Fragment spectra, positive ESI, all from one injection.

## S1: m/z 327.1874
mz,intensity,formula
111.985,165,
141.012,170,
144.044,999,C9H6NO+
187.017,71,
273.033,82,
284.049,106,
Which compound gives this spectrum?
Tentative composition C16H27N2O5+. This scan alone may not settle the call. Confidence 0.64. tR 7.3 min.

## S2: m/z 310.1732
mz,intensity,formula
119.049,77,C8H7O+
136.075,248,C8H10NO+
137.107,82,C8H13N2+
165.055,93,C9H9O3+
165.102,307,C9H13N2O+
182.081,258,C9H12NO3+
192.077,152,C9H10N3O2+
193.097,360,C10H13N2O2+
264.170,260,C14H22N3O2+ (loss of CH2O2)
310.175,999,C15H24N3O4+ (precursor)
What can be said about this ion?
Ion C15H24N3O4+, likely [M+H]+ of C15H23N3O4; structure open. This scan alone may not settle the call. Confidence 0.92. tR 8.0 min.

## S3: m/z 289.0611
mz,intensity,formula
100.022,81,C4H6NS+
144.044,999,C9H6NO+
145.048,103,
146.027,58,C5H8NO2S+
289.064,219,C14H13N2O3S+ (precursor)
Best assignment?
Ion C14H13N2O3S+, likely [M+H]+ of C14H12N2O3S; structure open. Confidence 0.82. tR 6.3 min.

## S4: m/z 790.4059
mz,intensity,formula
70.065,185,C4H8N+
120.080,147,C8H10N+
136.076,127,C8H10NO+
155.081,218,C7H11N2O2+
229.154,841,C11H21N2O3+
233.128,233,C13H17N2O2+
261.123,211,C14H17N2O3+
286.176,390,
383.228,481,
790.412,999,C41H56N7O9+ (precursor)
What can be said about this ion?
Likely CCC(C)C(NC(=O)C1CCCN1C(=O)CNC(=O)C1CCCN1C(=O)C(Cc1ccccc1)NC(=O)C1CCCN1C(=O)C(N)Cc1ccc(O)cc1)C(=O)O or a close isomer (C41H55N7O9, [M+H]+). Confidence 0.73. tR 6.4 min.
Possible structures for C41H55N7O9 [M+H]+ (probability): 73% CCC(C)C(NC(=O)C1CCCN1C(=O)CNC(=O)C1CCCN1C(=O)C(Cc1ccccc1)NC(=O)C1CCCN1C(=O)C(N)Cc1ccc(O)cc1)C(=O)O | 27% none of these

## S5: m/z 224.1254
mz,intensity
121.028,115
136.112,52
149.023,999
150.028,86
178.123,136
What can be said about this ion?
Precursor loses CH2O2 to 178.123. Formula candidates: C12H18NO3+ (42% of fragment height). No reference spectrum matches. tR 7.7 min.

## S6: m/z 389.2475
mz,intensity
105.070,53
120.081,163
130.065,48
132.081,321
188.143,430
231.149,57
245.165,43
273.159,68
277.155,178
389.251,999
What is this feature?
By mass alone: 132.081 C9H10N+, 130.065 C9H8N+, 120.081 C8H10N+, 105.070 C8H9+. Often a marker: 120.081 (phenylalanine immonium); isomers are possible. Formula: undetermined. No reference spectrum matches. tR 6.5 min.

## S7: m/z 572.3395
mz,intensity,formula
70.066,755,C4H8N+
120.081,366,C8H10N+
169.133,337,C9H17N2O+
197.128,263,C10H17N2O2+
217.133,484,C13H17N2O+
245.128,281,C14H17N2O2+
279.170,242,C15H23N2O3+
376.222,283,C20H30N3O4+
473.275,204,C25H37N4O5+ (loss of C5H9NO)
572.343,999,C30H46N5O6+ (precursor)
Annotation?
[M+H]+ of C30H45N5O6; a weak lead is CC(C)CC(NC(=O)C(Cc1ccccc1)NC(=O)C1CCCN1C(=O)C1CCCN1C(=O)C(N)C(C)C)C(=O)O or something close to it. Likely class: Polypeptides. Confidence 0.62. tR 6.2 min.
Possible structures for C30H45N5O6 [M+H]+ (probability): 62% CC(C)CC(NC(=O)C(Cc1ccccc1)NC(=O)C1CCCN1C(=O)C1CCCN1C(=O)C(N)C(C)C)C(=O)O | 38% none of these

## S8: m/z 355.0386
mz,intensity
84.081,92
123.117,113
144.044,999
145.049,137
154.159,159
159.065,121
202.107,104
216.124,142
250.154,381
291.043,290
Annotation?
By mass alone: 154.159 C10H20N+, 123.117 C9H15+, 84.081 C5H10N+. Formula: undetermined. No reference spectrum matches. tR 5.7 min.

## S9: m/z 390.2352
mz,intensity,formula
105.070,107,C8H9+
120.081,359,C8H10N+
132.080,719,C9H10N+
188.143,999,C13H18N+
189.146,127,
231.150,115,C14H19N2O+
245.165,112,C15H21N2O+
273.160,285,C16H21N2O2+
277.155,579,C15H21N2O3+
390.238,901,C21H32N3O4+ (precursor)
Identity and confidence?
Tentative composition C21H32N3O4+. Confidence 0.78. tR 6.6 min.

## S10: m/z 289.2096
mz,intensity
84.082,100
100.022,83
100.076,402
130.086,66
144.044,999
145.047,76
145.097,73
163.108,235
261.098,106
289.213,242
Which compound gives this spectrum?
Tentative composition C14H29N2O4+. tR 6.2 min.

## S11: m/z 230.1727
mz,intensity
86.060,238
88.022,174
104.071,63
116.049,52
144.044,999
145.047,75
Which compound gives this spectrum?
Ion C12H24NO3+, likely [M+H]+ of C12H23NO3; structure open. Some main peaks are unassigned, so the spectrum may be mixed. tR 7.3 min.

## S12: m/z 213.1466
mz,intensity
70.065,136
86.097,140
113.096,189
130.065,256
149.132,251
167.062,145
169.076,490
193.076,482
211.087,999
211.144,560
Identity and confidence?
Precursor loses CH2O2 + H2O to 149.132. By mass alone: 149.132 C11H17+, 113.096 C7H13O+. Formula: undetermined. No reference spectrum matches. tR 7.5 min.

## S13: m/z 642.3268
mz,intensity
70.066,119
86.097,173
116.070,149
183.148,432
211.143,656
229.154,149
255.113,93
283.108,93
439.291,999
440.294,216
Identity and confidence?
By mass alone: 116.070 C5H10NO2+, 86.097 C5H12N+, 70.066 C4H8N+. Often a marker: 86.097 (leucine or isoleucine immonium); isomers are possible. Formula: undetermined. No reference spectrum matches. tR 8.2 min.

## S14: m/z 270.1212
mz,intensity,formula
111.985,149,
116.050,62,C8H6N+
129.996,81,
144.044,999,C9H6NO+
What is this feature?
Tentative composition C15H16N3O2+. Confidence 0.56. tR 7.4 min.
Possible structures for C15H15N3O2 [M+H]+ (probability): 6% COC1(c2noc(-c3ccc(C#N)cc3C)n2)CCC1 | 4% COC(c1noc(-c2ccc(C#N)cc2C)n1)C1CC1 | 90% none of these

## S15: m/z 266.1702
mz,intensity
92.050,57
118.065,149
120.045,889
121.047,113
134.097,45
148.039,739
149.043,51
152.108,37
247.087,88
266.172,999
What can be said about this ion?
The ion is C13H25NNaO3+. Another ion of the same compound would help confirm this. tR 7.7 min.

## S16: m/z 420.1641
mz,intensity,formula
119.049,999,C8H7O+
120.052,88,
146.035,132,C7H4N3O+
164.046,66,C7H6N3O2+
175.061,180,C8H7N4O+
231.124,189,C12H15N4O+
261.077,148,C15H9N4O+
265.106,95,
374.162,73,C21H20N5O2+ (loss of CH2O2)
420.166,457,C22H22N5O4+ (precursor)
Best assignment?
Ion C22H22N5O4+, likely [M+H]+ of C22H21N5O4; structure open. This scan alone may not settle the call. Confidence 0.74. tR 8.3 min.

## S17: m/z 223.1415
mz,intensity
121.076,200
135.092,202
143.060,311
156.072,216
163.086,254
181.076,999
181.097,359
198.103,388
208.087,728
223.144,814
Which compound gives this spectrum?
The ion is C12H19N2O2+. tR 6.7 min.

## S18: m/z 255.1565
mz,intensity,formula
107.086,101,C8H11+
109.101,315,C8H13+
111.080,114,C7H11O+
125.096,99,C8H13O+
137.096,129,C9H13O+
149.132,212,C11H17+
151.149,140,C11H19+
195.137,999,C12H19O2+ (loss of C2H4O2)
196.141,129,
255.158,256,C14H23O4+ (precursor)
Annotation?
Ion C14H23O4+, likely [M+H]+ of C14H22O4; structure open. Confidence 0.90. tR 8.3 min.

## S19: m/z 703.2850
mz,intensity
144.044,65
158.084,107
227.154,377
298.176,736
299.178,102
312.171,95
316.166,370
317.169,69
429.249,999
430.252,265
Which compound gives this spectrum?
Formula: undetermined. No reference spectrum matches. tR 6.9 min.

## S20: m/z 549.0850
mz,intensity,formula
132.011,136,C4H6NO2S+
144.044,866,C9H6NO+
145.047,71,
274.165,45,
275.048,999,
276.051,145,
Annotation?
Ion C26H21N4O6S2+, likely [2M+H]+ of C13H10N2O3S; structure open. Another ion of the same compound would help confirm this. Confidence 0.89. tR 6.9 min.

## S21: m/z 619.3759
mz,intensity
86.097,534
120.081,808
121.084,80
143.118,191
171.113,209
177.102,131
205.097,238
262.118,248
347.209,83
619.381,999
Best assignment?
By mass alone: 171.113 C8H15N2O2+, 143.118 C7H15N2O+, 120.081 C8H10N+, 86.097 C5H12N+. Often a marker: 120.081 (phenylalanine immonium), 86.097 (leucine or isoleucine immonium); isomers are possible. Formula: undetermined. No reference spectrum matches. tR 7.1 min.

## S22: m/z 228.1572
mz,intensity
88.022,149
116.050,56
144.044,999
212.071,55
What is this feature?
Tentative composition C12H22NO3+. Some main peaks are unassigned, so the spectrum may be mixed. tR 7.6 min.

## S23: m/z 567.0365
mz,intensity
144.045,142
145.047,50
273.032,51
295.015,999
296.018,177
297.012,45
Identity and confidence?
[2M+Na]+ of C13H8N2O3S; best candidate, uncertain: Indolokine A5, O=C(O)c1csc(C(=O)c2c[nH]c3ccccc23)n1. Another ion of the same compound would help confirm this. Confidence 0.67. tR 7.4 min.

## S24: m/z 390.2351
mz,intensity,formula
105.070,97,C8H9+
120.081,336,C8H10N+
132.081,819,C9H10N+
188.143,999,C13H18N+
189.146,142,
231.148,131,C14H19N2O+
245.165,116,C15H21N2O+
273.159,283,C16H21N2O2+
277.155,643,C15H21N2O3+
390.239,923,C21H32N3O4+ (precursor)
Identity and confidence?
Tentative composition C21H32N3O4+. Confidence 0.78. tR 7.0 min.

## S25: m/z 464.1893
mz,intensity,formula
123.066,127,C5H7N4+
146.060,107,C9H8NO+
174.055,236,C10H8NO2+
255.121,86,
273.098,92,C13H13N4O3+
291.144,999,C14H19N4O3+
292.147,157,
303.146,200,C15H19N4O3+
347.135,402,C16H19N4O5+
464.192,251,C24H26N5O5+ (precursor)
What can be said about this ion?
Tentative composition C24H26N5O5+. Confidence 0.60. tR 6.3 min.

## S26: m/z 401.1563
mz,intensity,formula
91.054,101,C7H7+
119.049,999,C8H7O+
120.053,58,
120.081,71,
167.060,96,
185.070,95,
266.128,306,
267.132,52,
294.122,52,
301.211,60,
What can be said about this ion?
Tentative composition C22H25O7+. Another ion of the same compound would help confirm this. Confidence 0.54. tR 8.2 min.

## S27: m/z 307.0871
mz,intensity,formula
125.006,168,C6H5OS+
144.045,68,C9H6NO+
181.075,55,C12H9N2+
182.084,357,C12H10N2+•
183.090,222,
307.090,999,C18H15N2OS+ (precursor)
Identity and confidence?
Tentative composition C18H15N2OS+. Confidence 0.66. tR 7.5 min.

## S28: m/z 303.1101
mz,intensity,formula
130.065,51,C9H8N+
146.096,37,
158.059,101,C10H8NO+
192.102,95,
211.107,48,
245.107,104,C17H13N2+ (loss of C2H2O2)
246.115,106,C17H14N2+•
274.109,366,C18H14N2O+•
275.115,146,
303.112,999,C19H15N2O2+ (precursor)
Which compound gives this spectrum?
Ion C19H15N2O2+, likely [M+H]+ of C19H14N2O2; structure open. Confidence 0.76. tR 6.1 min.

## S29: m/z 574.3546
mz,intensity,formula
70.066,47,C4H8N+
86.059,44,C4H8NO+
114.055,84,C5H8NO2+
116.071,107,C5H10NO2+
120.081,62,C8H10N+
131.081,288,C5H11N2O2+
149.092,131,C5H13N2O3+
275.197,999,
276.199,129,
572.346,61,
Annotation?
Tentative composition C28H49N5NaO6+. Another ion of the same compound would help confirm this. Confidence 0.54. tR 5.9 min.

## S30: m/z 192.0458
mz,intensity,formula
116.050,120,C8H6N+ (loss of C2H4OS)
117.057,205,C8H7N+•
130.066,55,C9H8N+ (loss of CH2OS)
144.045,391,C9H6NO+ (loss of CH4S)
145.052,236,C9H7NO+•
146.059,124,C9H8NO+ (loss of CH2S)
149.030,129,C8H7NS+•
177.024,291,C9H7NOS+•
192.048,999,C10H10NOS+ (precursor)
Annotation?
[M+H]+ of C10H9NOS; best candidate, uncertain: 3-(methylsulfanylmethylidene)-1H-indol-2-one, CSC=C1C(=O)Nc2ccccc21. Confidence 0.58. tR 7.0 min.
Possible structures for C10H9NOS [M+H]+ (probability): 58% 3-(methylsulfanylmethylidene)-1H-indol-2-one, CSC=C1C(=O)Nc2ccccc21 | 42% none of these

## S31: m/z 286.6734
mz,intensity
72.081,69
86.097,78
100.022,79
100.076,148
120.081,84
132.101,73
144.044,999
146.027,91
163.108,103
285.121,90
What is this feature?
By mass alone: 86.097 C5H12N+, 72.081 C4H10N+. Formula: undetermined. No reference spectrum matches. tR 6.2 min.

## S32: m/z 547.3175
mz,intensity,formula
112.039,84,C5H6NO2+
127.111,90,C8H15O+
130.050,419,C5H8NO3+
132.011,95,
144.044,762,C9H6NO+
148.061,232,C5H10NO4+
274.165,999,C13H24NO5+
275.049,726,
275.169,154,
276.050,72,
Best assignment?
Tentative composition C26H47N2O10+. Confidence 0.83. tR 7.0 min.

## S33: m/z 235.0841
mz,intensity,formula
89.038,45,C7H5+
144.045,332,C9H6NO+ (loss of C6H5N)
206.084,237,C14H10N2+•
207.091,136,C14H11N2+ (loss of CO)
235.087,999,C15H11N2O+ (precursor)
Annotation?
Ion C15H11N2O+, likely [M+H]+ of C15H10N2O; structure open. This scan alone may not settle the call. Confidence 0.92. tR 5.7 min.

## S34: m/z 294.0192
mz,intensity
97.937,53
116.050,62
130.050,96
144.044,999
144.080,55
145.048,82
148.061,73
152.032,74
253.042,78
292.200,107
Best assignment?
By mass alone: 116.050 C8H6N+. Formula: undetermined. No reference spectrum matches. tR 6.9 min.

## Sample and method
Organism: Burkholderia
Mass spectrometer: impact
Run details: extract: ethyl acetate; medium: LB; time: 48 h
Study: Burkholderia trimethoprim LB
